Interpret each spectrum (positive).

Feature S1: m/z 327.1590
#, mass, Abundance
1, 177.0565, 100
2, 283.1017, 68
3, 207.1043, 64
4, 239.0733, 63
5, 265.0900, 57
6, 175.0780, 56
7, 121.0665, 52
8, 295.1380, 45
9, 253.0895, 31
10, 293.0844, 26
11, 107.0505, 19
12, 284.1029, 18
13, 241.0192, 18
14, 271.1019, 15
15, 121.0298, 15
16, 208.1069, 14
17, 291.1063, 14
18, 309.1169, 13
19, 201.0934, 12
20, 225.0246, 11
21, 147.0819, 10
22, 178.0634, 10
Best ion formula, uncertain: C20H23O4+. This scan alone may not settle the call. Some main peaks are unassigned, so the spectrum may be mixed. Retention 324 s.

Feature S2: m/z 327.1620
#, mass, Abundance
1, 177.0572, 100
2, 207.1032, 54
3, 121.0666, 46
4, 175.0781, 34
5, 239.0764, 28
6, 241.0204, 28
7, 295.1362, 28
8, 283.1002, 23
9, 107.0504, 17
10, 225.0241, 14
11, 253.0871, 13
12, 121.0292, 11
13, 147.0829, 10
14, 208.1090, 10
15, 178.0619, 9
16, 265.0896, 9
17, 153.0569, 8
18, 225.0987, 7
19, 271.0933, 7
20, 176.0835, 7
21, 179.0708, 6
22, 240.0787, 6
Probably not a sample metabolite as such: calcium adduct ion, CaC17H28O2Na+. Retention 326 s.

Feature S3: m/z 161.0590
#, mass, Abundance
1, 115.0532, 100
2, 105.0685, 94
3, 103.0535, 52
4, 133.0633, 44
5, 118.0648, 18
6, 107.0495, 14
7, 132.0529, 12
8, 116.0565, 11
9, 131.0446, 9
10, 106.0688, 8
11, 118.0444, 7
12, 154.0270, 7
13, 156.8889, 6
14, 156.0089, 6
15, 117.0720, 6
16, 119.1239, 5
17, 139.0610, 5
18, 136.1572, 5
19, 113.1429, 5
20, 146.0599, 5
C10H9O2+; most likely C10H8O2 as [M+H]+. No structure assigned. Retention 340 s.

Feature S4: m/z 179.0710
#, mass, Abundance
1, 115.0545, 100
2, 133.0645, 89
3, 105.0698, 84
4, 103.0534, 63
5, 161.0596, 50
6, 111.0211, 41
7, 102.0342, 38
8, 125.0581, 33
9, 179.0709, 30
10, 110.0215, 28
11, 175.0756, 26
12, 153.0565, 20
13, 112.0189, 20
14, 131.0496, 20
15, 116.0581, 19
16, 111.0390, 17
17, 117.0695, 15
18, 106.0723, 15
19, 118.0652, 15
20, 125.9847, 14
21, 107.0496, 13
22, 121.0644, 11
C10H11O3+; most likely C10H10O3 as [M+H]+. No structure assigned. Retention 340 s.
Candidates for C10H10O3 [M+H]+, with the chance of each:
- Mellein, CC1Cc2cccc(O)c2C(=O)O1, p=0.11
- none of these, p=0.89
Annotated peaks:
- 103.0534: C8H7+ (loss of C2H4O3)
- 105.0698: C8H9+ (loss of C2H2O3)
- 107.0496: C7H7O+ (loss of C3H4O2)
- 115.0545: C9H7+ (loss of CH2O2 + H2O)
- 117.0695: C9H9+ (loss of CH2O3)
- 131.0496: C9H7O+ (loss of CH4O2)
- 133.0645: C9H9O+ (loss of CH2O2)
- 161.0596: C10H9O2+ (loss of H2O)
- 179.0709: precursor

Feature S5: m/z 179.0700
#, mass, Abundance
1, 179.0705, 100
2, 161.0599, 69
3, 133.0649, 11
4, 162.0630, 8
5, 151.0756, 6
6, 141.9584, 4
[M+H]+ of C10H10O3; best candidate, uncertain: 4-Methoxycinnamic acid, COc1ccc(C=CC(=O)O)cc1. Likely class: Cinnamic acids and derivatives. Retention 341 s.
Candidates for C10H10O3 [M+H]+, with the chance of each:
- 4-Methoxycinnamic acid, COc1ccc(C=CC(=O)O)cc1, p=0.68
- none of these, p=0.32
Annotated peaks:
- 133.0649: C9H9O+ (loss of CH2O2)
- 151.0756: C9H11O2+ (loss of CO)
- 161.0599: C10H9O2+ (loss of H2O)
- 179.0705: precursor

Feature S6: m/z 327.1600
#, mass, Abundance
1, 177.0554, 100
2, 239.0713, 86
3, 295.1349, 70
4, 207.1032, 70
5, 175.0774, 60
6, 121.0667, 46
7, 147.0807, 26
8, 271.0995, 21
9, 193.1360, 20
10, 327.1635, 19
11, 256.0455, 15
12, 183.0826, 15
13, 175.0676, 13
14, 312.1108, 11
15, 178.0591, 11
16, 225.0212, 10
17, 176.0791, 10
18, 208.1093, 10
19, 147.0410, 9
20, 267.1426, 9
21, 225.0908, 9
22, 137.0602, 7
Probably not a sample metabolite as such: calcium adduct ion, CaC17H28O2Na+. Retention 361 s.

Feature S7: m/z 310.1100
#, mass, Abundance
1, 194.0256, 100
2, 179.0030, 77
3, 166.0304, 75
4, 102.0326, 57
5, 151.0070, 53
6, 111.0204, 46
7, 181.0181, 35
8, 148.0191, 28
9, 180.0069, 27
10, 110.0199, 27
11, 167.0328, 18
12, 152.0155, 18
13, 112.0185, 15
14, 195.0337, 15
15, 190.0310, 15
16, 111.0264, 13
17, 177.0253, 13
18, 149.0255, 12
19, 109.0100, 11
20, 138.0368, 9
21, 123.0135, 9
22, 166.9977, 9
Likely metal adduct ion. Retention 371 s.

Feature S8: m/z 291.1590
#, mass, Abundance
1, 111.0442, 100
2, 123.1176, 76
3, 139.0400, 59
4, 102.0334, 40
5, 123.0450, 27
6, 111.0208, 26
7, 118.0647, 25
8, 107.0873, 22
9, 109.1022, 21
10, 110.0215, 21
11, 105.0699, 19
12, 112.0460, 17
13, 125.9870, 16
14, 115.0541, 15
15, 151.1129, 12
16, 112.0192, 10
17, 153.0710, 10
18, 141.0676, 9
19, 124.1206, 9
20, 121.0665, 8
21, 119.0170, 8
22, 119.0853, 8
Best ion formula, uncertain: C17H23O4+. Retention 384 s.

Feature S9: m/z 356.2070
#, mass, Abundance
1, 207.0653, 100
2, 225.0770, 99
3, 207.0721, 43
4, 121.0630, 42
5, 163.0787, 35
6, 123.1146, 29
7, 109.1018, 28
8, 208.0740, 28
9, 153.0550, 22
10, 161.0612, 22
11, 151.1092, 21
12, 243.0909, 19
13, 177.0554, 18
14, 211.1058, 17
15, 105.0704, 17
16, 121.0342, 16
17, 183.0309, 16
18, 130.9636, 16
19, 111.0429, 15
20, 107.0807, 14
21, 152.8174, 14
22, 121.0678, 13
Best ion formula, uncertain: C18H30NO6+. Some main peaks are unassigned, so the spectrum may be mixed. Retention 387 s.

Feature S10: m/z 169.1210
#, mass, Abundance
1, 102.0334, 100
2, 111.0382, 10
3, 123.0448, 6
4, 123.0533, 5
Best ion formula, uncertain: C10H17O2+. Another ion of the same compound would help confirm this. Some main peaks are unassigned, so the spectrum may be mixed. Retention 387 s.

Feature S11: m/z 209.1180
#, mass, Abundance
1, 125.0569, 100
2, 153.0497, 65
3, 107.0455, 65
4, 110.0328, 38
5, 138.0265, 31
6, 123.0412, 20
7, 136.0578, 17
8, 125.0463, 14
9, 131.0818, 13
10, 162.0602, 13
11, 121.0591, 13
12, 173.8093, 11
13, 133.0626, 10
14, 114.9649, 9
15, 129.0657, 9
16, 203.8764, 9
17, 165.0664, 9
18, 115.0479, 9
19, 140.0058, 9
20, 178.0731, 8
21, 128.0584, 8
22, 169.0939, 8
Composition C12H17O3+; not identified further. Some main peaks are unassigned, so the spectrum may be mixed. Retention 390 s.

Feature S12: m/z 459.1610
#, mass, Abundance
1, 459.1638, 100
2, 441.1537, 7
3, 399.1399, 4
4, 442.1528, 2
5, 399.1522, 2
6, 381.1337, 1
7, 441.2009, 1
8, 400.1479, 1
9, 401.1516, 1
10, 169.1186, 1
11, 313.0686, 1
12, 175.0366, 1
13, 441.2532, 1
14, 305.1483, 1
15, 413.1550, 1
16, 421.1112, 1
Best ion formula, uncertain: C22H28NaO9+. Retention 392 s.

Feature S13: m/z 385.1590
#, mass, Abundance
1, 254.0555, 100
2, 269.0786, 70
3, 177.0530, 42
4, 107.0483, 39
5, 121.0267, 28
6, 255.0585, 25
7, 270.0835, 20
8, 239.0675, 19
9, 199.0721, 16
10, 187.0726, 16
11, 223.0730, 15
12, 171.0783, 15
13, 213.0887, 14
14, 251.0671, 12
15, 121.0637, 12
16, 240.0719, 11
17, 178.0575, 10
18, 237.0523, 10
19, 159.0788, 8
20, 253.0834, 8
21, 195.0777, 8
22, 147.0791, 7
Best ion formula, uncertain: C20H26NaO6+. This scan alone may not settle the call. Retention 394 s.
Annotated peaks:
- 107.0483: C7H7O+
- 121.0267: C5H6NaO2+
- 159.0788: C9H12NaO+
- 171.0783: C10H12NaO+
- 177.0530: C8H10NaO3+
- 187.0726: C10H12NaO2+ (loss of C10H14O4)
- 195.0777: C12H12NaO+ (loss of C8H14O5)
- 199.0721: C11H12NaO2+ (loss of C9H14O4)
- 213.0887: C12H14NaO2+ (loss of C8H12O4)
- 223.0730: C13H12NaO2+ (loss of C7H14O4)
- 237.0523: C13H10NaO3+ (loss of C7H16O3)
- 239.0675: C13H12NaO3+ (loss of C7H14O3)
- 251.0671: C14H12NaO3+ (loss of C6H14O3)
- 253.0834: C14H14NaO3+ (loss of C6H12O3)
- 254.0555: C13H11NaO4+•
- 269.0786: C14H14NaO4+ (loss of C6H12O2)

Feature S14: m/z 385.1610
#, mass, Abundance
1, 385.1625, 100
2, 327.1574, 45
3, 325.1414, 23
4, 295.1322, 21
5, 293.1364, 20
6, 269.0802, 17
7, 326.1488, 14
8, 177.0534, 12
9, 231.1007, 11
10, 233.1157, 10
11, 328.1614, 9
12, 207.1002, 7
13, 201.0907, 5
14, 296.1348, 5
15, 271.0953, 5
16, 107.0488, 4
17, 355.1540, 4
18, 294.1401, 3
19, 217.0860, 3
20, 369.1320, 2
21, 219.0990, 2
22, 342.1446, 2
Best ion formula, uncertain: C20H26NaO6+. Retention 398 s.
Annotated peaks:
- 107.0488: C7H7O+
- 201.0907: C13H13O2+ (loss of C7H13NaO4)
- 217.0860: C13H13O3+ (loss of C7H13NaO3)
- 219.0990: C11H16NaO3+ (loss of C9H10O3)
- 231.1007: C14H15O3+ (loss of C6H11NaO3)
- 233.1157: C12H18NaO3+ (loss of C8H8O3)
- 293.1364: C14H22NaO5+ (loss of C6H4O)
- 295.1322: C19H19O3+ (loss of CH7NaO3)
- 325.1414: C18H22NaO4+ (loss of C2H4O2)
- 326.1488: C18H23NaO4+•
- 327.1574: C18H24NaO4+ (loss of C2H2O2)
- 369.1320: C19H22NaO6+ (loss of CH4)
- 385.1625: precursor

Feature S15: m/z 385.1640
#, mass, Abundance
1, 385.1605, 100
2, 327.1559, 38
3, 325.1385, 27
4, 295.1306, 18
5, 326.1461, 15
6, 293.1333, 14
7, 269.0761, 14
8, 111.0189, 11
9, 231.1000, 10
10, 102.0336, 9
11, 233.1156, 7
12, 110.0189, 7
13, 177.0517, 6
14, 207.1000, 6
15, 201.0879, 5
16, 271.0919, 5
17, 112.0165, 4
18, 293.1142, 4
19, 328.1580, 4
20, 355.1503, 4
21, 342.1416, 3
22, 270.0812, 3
Best ion formula, uncertain: C20H26NaO6+. Retention 399 s.

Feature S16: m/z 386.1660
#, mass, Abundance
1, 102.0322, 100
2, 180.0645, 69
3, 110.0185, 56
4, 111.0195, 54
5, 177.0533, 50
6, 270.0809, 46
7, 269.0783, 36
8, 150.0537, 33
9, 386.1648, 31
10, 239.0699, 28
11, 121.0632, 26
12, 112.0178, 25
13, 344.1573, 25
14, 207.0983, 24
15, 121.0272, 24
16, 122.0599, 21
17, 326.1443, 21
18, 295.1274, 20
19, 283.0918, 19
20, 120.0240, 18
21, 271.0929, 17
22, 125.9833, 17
Best ion formula, uncertain: C20H26NaO6+. The selected precursor is its M+1 isotope peak. Retention 400 s.

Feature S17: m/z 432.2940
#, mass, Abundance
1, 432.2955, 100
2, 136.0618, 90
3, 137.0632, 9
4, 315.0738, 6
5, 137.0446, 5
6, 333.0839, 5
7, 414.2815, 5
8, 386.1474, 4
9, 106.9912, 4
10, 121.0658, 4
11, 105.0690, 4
C23H38N5O3+; most likely C23H37N5O3 as [M+H]+. No structure assigned. Retention 403 s.
Candidates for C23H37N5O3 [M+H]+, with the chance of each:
- O=C(O)CCCCCCCCCCCCCCCCC(=O)Nc1ncnc2nc[nH]c12 (in silico), p=0.15
- none of these, p=0.85
Annotated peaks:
- 105.0690: C8H9+
- 136.0618: C5H6N5+
- 432.2955: precursor

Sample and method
Organism listed for the study: Fungus from Brazilian amazon
Instrument: Xevo G2-S QTof
Setting: Brazilian Amazon
Method: Xevo G2-S QTof
Study: Metabolomic of Fungus from Brazilian amazon
Keywords: Brazilian amazon
MassIVE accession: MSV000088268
